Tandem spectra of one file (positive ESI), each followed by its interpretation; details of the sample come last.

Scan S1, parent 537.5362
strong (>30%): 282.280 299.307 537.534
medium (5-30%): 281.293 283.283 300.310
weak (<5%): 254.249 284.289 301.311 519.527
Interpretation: [M+H]+ of C34H68N2O2; a weak lead is N-[2-(hexadecanoylamino)ethyl]hexadecanamide, CCCCCCCCCCCCCCCC(=O)NCCNC(=O)CCCCCCCCCCCCCCC or something close to it. Class: Fatty Acyls. This scan alone may not settle the call. RT 7.5 min.
Candidates for C34H68N2O2 [M+H]+, with the chance of each: N-[2-(hexadecanoylamino)ethyl]hexadecanamide, CCCCCCCCCCCCCCCC(=O)NCCNC(=O)CCCCCCCCCCCCCCC (63%); other (37%)

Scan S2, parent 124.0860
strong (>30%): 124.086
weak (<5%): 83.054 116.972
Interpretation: Tentative composition C6H10N3+. This scan alone may not settle the call. RT 8.1 min.

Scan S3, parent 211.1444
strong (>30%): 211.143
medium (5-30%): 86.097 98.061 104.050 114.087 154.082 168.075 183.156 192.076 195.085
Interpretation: Ion C11H19N2O2+, likely [M+H]+ of C11H18N2O2; structure open. RT 9.2 min.

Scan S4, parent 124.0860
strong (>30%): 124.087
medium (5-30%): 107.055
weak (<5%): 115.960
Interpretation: Tentative composition C6H10N3+. This scan alone may not settle the call. RT 7.8 min.

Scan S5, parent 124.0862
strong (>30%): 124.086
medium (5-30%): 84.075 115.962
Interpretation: Ion formula C6H10N3+; adduct and structure open. This scan alone may not settle the call. RT 6.7 min.

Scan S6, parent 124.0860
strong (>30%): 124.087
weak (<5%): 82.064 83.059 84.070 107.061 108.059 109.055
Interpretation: Tentative composition C6H10N3+. RT 9.2 min.

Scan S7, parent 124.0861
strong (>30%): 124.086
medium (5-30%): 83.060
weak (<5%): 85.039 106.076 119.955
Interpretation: Tentative composition C6H10N3+. RT 8.7 min.

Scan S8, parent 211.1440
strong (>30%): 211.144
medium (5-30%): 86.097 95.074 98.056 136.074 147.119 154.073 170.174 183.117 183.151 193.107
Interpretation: Ion C11H19N2O2+, likely [M+H]+ of C11H18N2O2; structure open. RT 8.1 min.

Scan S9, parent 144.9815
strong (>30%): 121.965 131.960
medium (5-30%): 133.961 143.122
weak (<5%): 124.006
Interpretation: Reads as inorganic or metal-containing ion. RT 9.2 min.

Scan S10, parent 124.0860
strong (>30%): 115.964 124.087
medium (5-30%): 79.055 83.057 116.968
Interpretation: Ion formula C6H10N3+; adduct and structure open. This scan alone may not settle the call. RT 7.2 min.

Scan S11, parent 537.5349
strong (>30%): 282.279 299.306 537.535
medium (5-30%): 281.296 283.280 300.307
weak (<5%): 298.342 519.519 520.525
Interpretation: [M+H]+ of C34H68N2O2; a weak lead is N-[2-(hexadecanoylamino)ethyl]hexadecanamide, CCCCCCCCCCCCCCCC(=O)NCCNC(=O)CCCCCCCCCCCCCCC or something close to it. Class: Fatty Acyls. RT 7.5 min.
Candidates for C34H68N2O2 [M+H]+, with the chance of each: N-[2-(hexadecanoylamino)ethyl]hexadecanamide, CCCCCCCCCCCCCCCC(=O)NCCNC(=O)CCCCCCCCCCCCCCC (66%); other (34%)

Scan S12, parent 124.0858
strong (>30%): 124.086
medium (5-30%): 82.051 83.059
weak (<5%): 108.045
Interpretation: Ion formula C6H10N3+; adduct and structure open. This scan alone may not settle the call. RT 7.7 min.

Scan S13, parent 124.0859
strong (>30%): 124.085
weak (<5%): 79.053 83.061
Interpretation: Tentative composition C6H10N3+. This scan alone may not settle the call. RT 7.7 min.

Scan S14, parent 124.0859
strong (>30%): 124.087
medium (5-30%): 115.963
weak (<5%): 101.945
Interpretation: Tentative composition C6H10N3+. This scan alone may not settle the call. RT 7.9 min.

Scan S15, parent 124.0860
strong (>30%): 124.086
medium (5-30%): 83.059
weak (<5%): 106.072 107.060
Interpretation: Tentative composition C6H10N3+. RT 8.4 min.

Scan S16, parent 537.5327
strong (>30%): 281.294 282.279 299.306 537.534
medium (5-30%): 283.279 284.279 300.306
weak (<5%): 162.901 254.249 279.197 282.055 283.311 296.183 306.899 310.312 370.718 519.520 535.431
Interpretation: [M+H]+ of C34H68N2O2; a weak lead is N-[2-(hexadecanoylamino)ethyl]hexadecanamide, CCCCCCCCCCCCCCCC(=O)NCCNC(=O)CCCCCCCCCCCCCCC or something close to it. Class: Fatty Acyls. RT 7.4 min.
Candidates for C34H68N2O2 [M+H]+, with the chance of each: N-[2-(hexadecanoylamino)ethyl]hexadecanamide, CCCCCCCCCCCCCCCC(=O)NCCNC(=O)CCCCCCCCCCCCCCC (66%); other (34%)

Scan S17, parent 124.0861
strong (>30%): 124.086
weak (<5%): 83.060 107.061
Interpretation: Ion formula C6H10N3+; adduct and structure open. This scan alone may not settle the call. RT 8.3 min.

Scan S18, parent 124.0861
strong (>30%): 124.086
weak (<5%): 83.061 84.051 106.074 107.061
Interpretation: Ion formula C6H10N3+; adduct and structure open. This scan alone may not settle the call. RT 8.2 min.

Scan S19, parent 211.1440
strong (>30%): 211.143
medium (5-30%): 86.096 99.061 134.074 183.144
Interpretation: Ion C11H19N2O2+, likely [M+H]+ of C11H18N2O2; structure open. RT 7.6 min.

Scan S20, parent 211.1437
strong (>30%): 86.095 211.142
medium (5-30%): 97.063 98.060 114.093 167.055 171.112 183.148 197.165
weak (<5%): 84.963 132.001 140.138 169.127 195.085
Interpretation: Ion C11H19N2O2+, likely [M+H]+ of C11H18N2O2; structure open. Class: Carboxylic acids and derivatives. RT 6.0 min.
Candidates for C11H18N2O2 [M+H]+, with the chance of each: Cyclo(proline-leucine), CC(C)CC1NC(=O)C2CCCN2C1=O (10%); other (90%)

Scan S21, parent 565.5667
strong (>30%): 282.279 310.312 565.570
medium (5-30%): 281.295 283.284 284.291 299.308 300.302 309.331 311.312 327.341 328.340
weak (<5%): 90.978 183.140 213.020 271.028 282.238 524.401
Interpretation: Likely N-[2-(hexadecanoylamino)ethyl]octadecanamide, CCCCCCCCCCCCCCCCCC(=O)NCCNC(=O)CCCCCCCCCCCCCCC or a close isomer (C36H72N2O2, [M+H]+). Class: Fatty Acyls. This scan alone may not settle the call. RT 9.5 min.
Candidates for C36H72N2O2 [M+H]+, with the chance of each: N-[2-(hexadecanoylamino)ethyl]octadecanamide, CCCCCCCCCCCCCCCCCC(=O)NCCNC(=O)CCCCCCCCCCCCCCC (74%); other (26%)

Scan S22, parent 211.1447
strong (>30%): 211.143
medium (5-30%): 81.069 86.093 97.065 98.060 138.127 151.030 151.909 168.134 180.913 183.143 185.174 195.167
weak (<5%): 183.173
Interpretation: Tentative composition C11H19N2O2+. RT 8.6 min.

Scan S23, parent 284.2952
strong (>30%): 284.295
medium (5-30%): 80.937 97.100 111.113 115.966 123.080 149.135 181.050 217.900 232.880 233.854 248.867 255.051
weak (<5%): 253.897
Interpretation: Tentative composition C18H38NO+. RT 7.0 min.

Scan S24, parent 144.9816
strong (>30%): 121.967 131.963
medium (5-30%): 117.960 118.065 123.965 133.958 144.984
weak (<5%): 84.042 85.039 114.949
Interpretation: Reads as inorganic or metal-containing ion. RT 9.3 min.

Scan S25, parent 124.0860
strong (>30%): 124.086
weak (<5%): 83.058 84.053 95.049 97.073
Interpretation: Ion formula C6H10N3+; adduct and structure open. This scan alone may not settle the call. RT 9.0 min.

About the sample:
Source given for the study: Homo sapiens
Mass spectrometer: maXis
Preparation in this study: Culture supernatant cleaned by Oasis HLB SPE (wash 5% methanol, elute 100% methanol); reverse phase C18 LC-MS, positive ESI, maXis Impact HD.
Sample: material: culture supernatant; setting: aerobic; strain: Klebsiella oxytoca MIT 10-5244; extract: SPE, 100% methanol elution; method: C18 reverse phase, positive ESI, maXis Impact HD; medium: brain heart infusion broth
Project: HMP cultures full set
Repository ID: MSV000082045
